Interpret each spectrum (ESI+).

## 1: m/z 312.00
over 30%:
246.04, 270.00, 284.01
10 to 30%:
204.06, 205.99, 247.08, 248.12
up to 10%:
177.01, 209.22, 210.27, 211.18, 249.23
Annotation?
Reads as inorganic or metal-containing ion. A better scan would help confirm this. (p = 0.78). It comes off at 1.8 min. Energy setting: 35.

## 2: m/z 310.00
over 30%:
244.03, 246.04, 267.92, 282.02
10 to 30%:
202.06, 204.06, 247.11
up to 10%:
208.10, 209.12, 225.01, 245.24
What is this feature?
Reads as inorganic or metal-containing ion. A better scan would help confirm this. (p = 0.78). It comes off at 1.8 min. Energy setting: 35.

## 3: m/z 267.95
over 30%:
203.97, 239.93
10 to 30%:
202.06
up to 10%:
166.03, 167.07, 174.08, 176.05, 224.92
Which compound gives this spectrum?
Reads as inorganic or metal-containing ion. (p = 0.80). It comes off at 1.8 min. Energy setting: 35.

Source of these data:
Organisms in the study include: Solanum lycopersicum, Solanum peruvianum, Solanum pennellii, Solanum galapagense
MS platform: LTQ-FT (Thermo Fisher Scientific)
This injection: tissue: fruit; cultivar: LA3858; organism: Solanum peruvianum
Project: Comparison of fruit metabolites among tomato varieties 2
